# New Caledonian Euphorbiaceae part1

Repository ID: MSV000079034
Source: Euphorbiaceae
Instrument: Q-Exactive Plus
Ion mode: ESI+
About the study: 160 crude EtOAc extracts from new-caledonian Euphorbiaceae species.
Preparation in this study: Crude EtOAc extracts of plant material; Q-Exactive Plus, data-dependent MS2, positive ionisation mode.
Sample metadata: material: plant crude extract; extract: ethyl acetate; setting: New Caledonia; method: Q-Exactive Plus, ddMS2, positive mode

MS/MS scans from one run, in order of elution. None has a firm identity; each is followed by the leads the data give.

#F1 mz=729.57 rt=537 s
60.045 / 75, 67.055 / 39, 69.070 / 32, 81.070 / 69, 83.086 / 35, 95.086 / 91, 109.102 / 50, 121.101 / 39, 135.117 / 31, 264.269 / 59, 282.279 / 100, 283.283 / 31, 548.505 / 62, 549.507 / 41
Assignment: Small ions: 135.117 C10H15+, 109.102 C8H13+, 95.086 C7H11+, 83.086 C6H11+, 81.070 C6H9+, 69.070 C5H9+, 67.055 C5H7+, 60.045 C2H6NO+. Formula: undetermined. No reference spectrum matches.

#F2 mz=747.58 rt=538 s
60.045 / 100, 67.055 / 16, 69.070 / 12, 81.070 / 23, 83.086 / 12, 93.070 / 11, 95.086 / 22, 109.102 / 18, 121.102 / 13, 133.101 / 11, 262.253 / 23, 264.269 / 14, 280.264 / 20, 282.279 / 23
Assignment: Small ions: 133.101 C10H13+, 109.102 C8H13+, 95.086 C7H11+, 93.070 C7H9+, 83.086 C6H11+, 81.070 C6H9+, 69.070 C5H9+, 67.055 C5H7+, 60.045 C2H6NO+. Formula: undetermined. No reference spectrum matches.

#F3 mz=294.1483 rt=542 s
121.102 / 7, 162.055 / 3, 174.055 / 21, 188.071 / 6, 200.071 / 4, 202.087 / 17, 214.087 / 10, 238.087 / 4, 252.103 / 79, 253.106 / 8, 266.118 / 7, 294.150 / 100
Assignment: Formula: undetermined. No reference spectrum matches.

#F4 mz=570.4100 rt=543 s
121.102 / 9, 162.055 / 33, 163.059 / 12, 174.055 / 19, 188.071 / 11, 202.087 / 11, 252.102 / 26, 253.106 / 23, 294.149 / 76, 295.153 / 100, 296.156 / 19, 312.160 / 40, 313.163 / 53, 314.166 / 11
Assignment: Formula: undetermined. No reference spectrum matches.

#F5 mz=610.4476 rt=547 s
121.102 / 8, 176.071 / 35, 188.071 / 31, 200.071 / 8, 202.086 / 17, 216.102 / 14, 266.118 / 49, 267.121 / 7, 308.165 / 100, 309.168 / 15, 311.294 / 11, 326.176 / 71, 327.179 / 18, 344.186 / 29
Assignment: Formula: undetermined. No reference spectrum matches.

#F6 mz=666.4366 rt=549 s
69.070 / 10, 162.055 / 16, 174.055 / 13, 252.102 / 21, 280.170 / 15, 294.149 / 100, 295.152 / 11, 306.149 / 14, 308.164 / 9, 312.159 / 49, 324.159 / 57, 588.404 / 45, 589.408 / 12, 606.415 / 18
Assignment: Small ions: 69.070 C5H9+. Formula: undetermined. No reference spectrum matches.

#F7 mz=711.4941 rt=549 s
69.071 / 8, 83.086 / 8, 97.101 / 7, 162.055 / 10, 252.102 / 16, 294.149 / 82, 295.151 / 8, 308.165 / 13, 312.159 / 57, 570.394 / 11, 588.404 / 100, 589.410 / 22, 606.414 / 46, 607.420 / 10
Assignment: Small ions: 97.101 C7H13+, 83.086 C6H11+, 69.071 C5H9+. Formula: undetermined. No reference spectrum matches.

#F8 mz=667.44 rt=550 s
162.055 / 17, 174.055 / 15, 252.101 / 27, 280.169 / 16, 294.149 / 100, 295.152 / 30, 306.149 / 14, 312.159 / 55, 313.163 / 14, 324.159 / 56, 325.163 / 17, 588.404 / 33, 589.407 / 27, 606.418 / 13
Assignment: Ion C40H60NO7+, likely [M+H]+ of C40H59NO7; structure open. The selected precursor is its M+1 isotope peak.

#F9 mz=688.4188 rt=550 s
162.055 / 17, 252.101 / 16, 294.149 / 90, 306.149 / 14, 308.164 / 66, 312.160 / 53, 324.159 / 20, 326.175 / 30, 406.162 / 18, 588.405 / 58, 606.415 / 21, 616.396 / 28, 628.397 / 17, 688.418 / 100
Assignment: Formula: undetermined. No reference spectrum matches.

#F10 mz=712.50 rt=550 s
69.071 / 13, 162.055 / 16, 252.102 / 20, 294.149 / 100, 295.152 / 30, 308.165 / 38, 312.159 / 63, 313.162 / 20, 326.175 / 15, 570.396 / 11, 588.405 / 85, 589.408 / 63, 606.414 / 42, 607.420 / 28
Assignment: Small ions: 69.071 C5H9+. Formula: undetermined. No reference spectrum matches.

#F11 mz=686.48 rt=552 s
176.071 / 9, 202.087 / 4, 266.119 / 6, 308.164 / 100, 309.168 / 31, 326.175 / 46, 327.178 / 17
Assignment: Formula: undetermined. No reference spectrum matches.

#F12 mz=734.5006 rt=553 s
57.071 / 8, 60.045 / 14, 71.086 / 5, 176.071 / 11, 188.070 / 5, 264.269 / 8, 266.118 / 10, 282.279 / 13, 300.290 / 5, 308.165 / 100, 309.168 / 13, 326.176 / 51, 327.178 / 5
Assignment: Small ions: 71.086 C5H11+, 60.045 C2H6NO+, 57.071 C4H9+. Formula: undetermined. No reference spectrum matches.

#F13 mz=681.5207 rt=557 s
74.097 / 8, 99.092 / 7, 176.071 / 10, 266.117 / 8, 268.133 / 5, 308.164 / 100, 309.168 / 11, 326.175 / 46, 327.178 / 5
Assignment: Small ions: 99.092 C5H11N2+, 74.097 C4H12N+. Formula: undetermined. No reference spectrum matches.

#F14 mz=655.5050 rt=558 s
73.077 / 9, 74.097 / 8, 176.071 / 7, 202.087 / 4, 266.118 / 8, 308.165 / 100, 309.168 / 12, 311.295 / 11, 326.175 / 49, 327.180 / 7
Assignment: Small ions: 74.097 C4H12N+, 73.077 C3H9N2+. Formula: undetermined. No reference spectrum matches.

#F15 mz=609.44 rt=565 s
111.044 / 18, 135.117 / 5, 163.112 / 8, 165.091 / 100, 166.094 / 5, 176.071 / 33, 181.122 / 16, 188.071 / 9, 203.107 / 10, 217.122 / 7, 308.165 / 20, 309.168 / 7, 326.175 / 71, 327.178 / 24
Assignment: Small ions: 135.117 C10H15+, 111.044 C6H7O2+. Formula: undetermined. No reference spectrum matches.

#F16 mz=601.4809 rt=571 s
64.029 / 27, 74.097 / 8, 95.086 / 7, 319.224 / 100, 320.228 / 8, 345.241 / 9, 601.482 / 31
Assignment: Small ions: 95.086 C7H11+, 74.097 C4H12N+. Formula: undetermined. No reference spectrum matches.

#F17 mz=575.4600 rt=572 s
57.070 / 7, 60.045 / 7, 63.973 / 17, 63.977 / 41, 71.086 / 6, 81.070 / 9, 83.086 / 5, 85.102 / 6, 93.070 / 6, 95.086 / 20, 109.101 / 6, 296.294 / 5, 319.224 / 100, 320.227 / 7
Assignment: Small ions: 109.101 C8H13+, 95.086 C7H11+, 93.070 C7H9+, 85.102 C6H13+, 81.070 C6H9+, 71.086 C5H11+, 60.045 C2H6NO+, 57.070 C4H9+. Formula: undetermined. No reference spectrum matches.

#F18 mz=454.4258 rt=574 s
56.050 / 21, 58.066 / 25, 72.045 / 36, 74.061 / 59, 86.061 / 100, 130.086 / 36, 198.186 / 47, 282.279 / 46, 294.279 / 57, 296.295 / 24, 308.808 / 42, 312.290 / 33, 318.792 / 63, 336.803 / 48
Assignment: Small ions: 86.061 C4H8NO+, 74.061 C3H8NO+, 72.045 C3H6NO+, 58.066 C3H8N+, 56.050 C3H6N+. Formula: undetermined. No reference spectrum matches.

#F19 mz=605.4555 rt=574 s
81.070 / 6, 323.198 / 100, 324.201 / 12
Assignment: Small ions: 81.070 C6H9+. Formula: undetermined. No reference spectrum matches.

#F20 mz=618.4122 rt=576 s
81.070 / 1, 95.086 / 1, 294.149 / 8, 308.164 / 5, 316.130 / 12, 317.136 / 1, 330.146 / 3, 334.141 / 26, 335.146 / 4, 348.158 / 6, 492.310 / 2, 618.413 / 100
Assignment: Formula: undetermined. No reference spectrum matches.

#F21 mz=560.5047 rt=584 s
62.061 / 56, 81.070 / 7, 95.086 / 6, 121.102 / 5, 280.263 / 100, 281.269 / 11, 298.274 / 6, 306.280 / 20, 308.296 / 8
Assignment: Small ions: 95.086 C7H11+, 81.070 C6H9+, 62.061 C2H8NO+. Formula: undetermined. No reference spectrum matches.

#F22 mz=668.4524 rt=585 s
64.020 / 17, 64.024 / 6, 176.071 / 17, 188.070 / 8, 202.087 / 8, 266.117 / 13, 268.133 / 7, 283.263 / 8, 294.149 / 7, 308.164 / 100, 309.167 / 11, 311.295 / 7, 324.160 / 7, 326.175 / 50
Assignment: Formula: undetermined. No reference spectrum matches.

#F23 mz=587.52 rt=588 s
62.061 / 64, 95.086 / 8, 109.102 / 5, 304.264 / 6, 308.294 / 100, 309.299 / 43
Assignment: Best ion formula, uncertain: C38H68NO3+. The selected precursor is its M+1 isotope peak.

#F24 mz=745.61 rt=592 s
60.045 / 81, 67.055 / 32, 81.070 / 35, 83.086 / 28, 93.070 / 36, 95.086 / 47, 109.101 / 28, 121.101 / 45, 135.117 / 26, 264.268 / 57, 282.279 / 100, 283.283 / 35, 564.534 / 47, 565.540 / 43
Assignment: Small ions: 135.117 C10H15+, 109.101 C8H13+, 95.086 C7H11+, 93.070 C7H9+, 83.086 C6H11+, 81.070 C6H9+, 67.055 C5H7+, 60.045 C2H6NO+. Formula: undetermined. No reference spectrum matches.

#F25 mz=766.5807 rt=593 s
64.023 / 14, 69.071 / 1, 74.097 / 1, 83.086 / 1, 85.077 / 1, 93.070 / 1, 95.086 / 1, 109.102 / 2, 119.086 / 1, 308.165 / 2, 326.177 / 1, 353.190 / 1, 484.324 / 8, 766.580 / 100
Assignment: Small ions: 119.086 C9H11+, 109.102 C8H13+, 95.086 C7H11+, 93.070 C7H9+, 85.077 C4H9N2+, 83.086 C6H11+, 74.097 C4H12N+, 69.071 C5H9+. Formula: undetermined. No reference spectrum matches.

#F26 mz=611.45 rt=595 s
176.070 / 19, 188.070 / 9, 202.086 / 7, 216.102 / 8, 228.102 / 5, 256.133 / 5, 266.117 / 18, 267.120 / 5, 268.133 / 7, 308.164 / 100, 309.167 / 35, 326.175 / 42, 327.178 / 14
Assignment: Ion formula C38H60NO5+; adduct and structure open. Class: Quinolines and derivatives. The selected precursor is its M+1 isotope peak.

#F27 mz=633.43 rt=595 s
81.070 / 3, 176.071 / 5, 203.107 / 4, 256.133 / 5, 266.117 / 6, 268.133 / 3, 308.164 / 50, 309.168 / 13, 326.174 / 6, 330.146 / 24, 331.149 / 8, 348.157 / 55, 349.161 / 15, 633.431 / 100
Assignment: Small ions: 81.070 C6H9+. Formula: undetermined. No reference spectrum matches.

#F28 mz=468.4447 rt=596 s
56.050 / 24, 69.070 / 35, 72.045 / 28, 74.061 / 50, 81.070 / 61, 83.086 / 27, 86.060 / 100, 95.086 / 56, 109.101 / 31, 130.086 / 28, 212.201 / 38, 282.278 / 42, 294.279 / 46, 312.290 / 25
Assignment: Small ions: 109.101 C8H13+, 95.086 C7H11+, 86.060 C4H8NO+, 83.086 C6H11+, 81.070 C6H9+, 74.061 C3H8NO+, 72.045 C3H6NO+, 69.070 C5H9+, 56.050 C3H6N+. Formula: undetermined. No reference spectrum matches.

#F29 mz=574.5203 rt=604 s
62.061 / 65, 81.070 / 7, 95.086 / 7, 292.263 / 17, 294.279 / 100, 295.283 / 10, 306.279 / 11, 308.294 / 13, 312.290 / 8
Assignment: Small ions: 95.086 C7H11+, 81.070 C6H9+, 62.061 C2H8NO+. Formula: undetermined. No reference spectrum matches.
